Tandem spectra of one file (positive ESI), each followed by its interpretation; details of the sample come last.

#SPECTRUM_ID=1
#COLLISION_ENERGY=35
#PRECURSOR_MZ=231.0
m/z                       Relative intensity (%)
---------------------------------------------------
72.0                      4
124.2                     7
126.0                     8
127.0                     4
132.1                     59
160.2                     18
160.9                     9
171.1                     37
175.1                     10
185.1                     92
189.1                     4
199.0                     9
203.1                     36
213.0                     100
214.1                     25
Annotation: Ion formula probably C6H8KO7+. This ion alone may not settle the call. Retention time: 10.3 min.

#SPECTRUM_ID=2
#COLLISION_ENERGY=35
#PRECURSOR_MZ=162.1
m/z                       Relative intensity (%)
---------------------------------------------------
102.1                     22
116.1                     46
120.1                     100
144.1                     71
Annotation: Ion formula probably C6H12NO4+. Retention time: 10.4 min.

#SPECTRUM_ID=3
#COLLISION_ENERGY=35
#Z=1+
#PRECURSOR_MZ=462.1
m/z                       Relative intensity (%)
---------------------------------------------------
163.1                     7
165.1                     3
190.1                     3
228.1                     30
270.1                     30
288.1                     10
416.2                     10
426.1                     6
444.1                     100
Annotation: Tentatively Prulifloxacin, Cc1oc(=O)oc1CN1CCN(c2cc3c(cc2F)c(=O)c(C(=O)O)c2n3C(C)S2)CC1 (C21H20FN3O6S, [M+H]+). Estimated probability 0.56. Retention time: 14.8 min.

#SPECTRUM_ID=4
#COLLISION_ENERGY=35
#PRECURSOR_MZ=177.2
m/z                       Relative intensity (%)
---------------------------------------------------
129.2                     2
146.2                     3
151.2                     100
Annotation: Likely multiply charged ion. This ion alone may not settle the call. Estimated probability 0.90. Retention time: 16.6 min.

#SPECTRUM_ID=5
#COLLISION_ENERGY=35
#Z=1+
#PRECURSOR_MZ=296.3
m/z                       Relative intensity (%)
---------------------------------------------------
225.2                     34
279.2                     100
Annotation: Ion formula probably C17H34N3O+. This scan alone may not settle the call. Retention time: 19.5 min.

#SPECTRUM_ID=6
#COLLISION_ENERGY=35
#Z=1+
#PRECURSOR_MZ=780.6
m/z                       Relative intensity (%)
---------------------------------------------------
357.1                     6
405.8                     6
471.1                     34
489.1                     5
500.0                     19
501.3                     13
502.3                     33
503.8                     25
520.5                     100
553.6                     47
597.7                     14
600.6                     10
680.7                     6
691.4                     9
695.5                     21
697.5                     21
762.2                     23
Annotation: Ion formula probably C42H80NNaO8P+. This ion alone may not settle the call. Retention time: 35.2 min.

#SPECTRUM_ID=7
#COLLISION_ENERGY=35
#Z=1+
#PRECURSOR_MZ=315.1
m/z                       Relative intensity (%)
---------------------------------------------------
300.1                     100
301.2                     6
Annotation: Ion formula probably C17H15O6+. This scan alone may not settle the call. Retention time: 36.8 min.

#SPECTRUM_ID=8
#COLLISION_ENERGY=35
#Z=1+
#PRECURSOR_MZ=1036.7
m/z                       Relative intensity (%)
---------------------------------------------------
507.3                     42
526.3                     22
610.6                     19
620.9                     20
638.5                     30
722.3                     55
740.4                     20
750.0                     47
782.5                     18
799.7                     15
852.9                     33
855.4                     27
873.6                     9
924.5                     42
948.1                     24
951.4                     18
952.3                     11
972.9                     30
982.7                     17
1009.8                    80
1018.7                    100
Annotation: Ion formula probably C53H94N7O13+. Retention time: 50.7 min.

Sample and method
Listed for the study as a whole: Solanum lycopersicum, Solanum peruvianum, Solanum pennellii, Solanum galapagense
Instrument: LTQ-FT (Thermo Fisher Scientific)
Sample: cultivar: LA0716; tissue: fruit; organism: Solanum pennellii
Study: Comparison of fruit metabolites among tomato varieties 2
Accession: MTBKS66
